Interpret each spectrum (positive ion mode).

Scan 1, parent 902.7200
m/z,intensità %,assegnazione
79.0545,12,C6H7+
81.0701,38,C6H9+
83.0858,16,C6H11+
93.0699,11,C7H9+
95.0855,38,C7H11+
96.0890,9,
97.1013,10,C7H13+
105.0698,3,C8H9+
107.0857,14,C8H11+
109.1015,19,C8H13+
110.1047,3,
119.0864,2,C9H11+
121.1011,14,C9H13+
122.1049,3,
123.1171,11,C9H15+
124.1199,3,
133.1015,4,C10H13+
135.1169,10,C10H15+
136.1201,3,
137.1324,3,C10H17+
149.1325,3,C11H17+
175.1470,2,
293.2112,11,C18H29O3+
575.5042,3,C37H67O4+
599.5089,10,
600.5045,15,
601.5135,17,
602.5253,14,C37H73KNO2+
603.5305,16,
604.5399,10,C37H75KNO2+
605.5453,8,C41H74K+
606.5549,7,C37H77KNO2+
607.5543,8,
621.4896,3,C36H70KO5+
622.4857,13,C35H69KNO5+
902.7293,100,C53H101KNO7+ (precursor)
Ion formula probably C53H101KNO7+. Another ion of the same compound would help confirm this. Estimated probability 0.90. Retention 1330 s.

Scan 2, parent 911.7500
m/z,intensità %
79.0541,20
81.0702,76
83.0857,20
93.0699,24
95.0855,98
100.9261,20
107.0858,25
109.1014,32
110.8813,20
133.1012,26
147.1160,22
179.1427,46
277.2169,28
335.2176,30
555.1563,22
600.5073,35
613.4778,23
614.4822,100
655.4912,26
Fragments with one fitting formula: 133.1012 C10H13+, 109.1014 C8H13+, 107.0858 C8H11+, 95.0855 C7H11+, 93.0699 C7H9+, 83.0857 C6H11+, 81.0702 C6H9+, 79.0541 C6H7+. Retention 1344 s.

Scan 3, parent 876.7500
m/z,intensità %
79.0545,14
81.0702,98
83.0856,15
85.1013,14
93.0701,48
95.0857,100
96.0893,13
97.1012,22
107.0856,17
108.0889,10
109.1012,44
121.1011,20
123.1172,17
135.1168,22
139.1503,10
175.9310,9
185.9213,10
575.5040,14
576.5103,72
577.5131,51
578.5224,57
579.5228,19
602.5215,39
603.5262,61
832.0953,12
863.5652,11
Fragments with one fitting formula: 135.1168 C10H15+, 123.1172 C9H15+, 121.1011 C9H13+, 109.1012 C8H13+, 107.0856 C8H11+, 97.1012 C7H13+, 95.0857 C7H11+, 93.0701 C7H9+, 85.1013 C6H13+, 83.0856 C6H11+, 81.0702 C6H9+, 79.0545 C6H7+. Retention 1360 s.

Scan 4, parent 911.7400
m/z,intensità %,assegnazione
79.0545,5,C6H7+
81.0702,20,C6H9+
91.0546,7,C7H7+
93.0701,10,C7H9+
95.0856,21,C7H11+
105.0698,8,C8H9+
107.0855,7,C8H11+
109.1013,5,C8H13+
121.1012,5,C9H13+
131.0870,5,
135.1170,4,C10H15+
147.1172,7,C11H15+
179.1429,10,C12H19O+
190.1234,5,
225.8247,6,
259.2035,5,
277.2162,24,C18H29O2+
335.2204,6,C20H31O4+
337.2350,9,
527.1090,5,
599.5072,10,C39H67O4+
600.5074,20,C39H68O4+•
613.4849,10,C39H65O5+
614.4893,32,C39H66O5+•
629.4782,7,C39H65O6+
655.4835,6,
823.6307,16,
911.7316,100,C57H99O8+ (precursor)
Ion formula probably C57H99O8+. Retention 1366 s.

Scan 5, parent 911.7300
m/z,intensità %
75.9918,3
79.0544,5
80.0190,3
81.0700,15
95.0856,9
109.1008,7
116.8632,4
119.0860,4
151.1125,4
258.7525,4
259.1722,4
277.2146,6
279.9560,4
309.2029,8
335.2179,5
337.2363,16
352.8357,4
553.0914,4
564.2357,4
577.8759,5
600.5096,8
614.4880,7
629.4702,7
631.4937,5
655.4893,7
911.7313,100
Fragments with one fitting formula: 151.1125 C10H15O+, 119.0860 C9H11+, 109.1008 C8H13+, 95.0856 C7H11+, 81.0700 C6H9+, 79.0544 C6H7+. Retention 1376 s.

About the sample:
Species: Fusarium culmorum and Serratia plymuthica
Mass spectrometer: Q-Exactive
Preparation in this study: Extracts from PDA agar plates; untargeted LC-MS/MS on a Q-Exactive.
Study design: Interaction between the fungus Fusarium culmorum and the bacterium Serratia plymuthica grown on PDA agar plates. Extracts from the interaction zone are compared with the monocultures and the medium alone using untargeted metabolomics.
Sample: medium: PDA agar; treatment: co-culture interaction zone
Title: Fusarium - Serratia Interaction
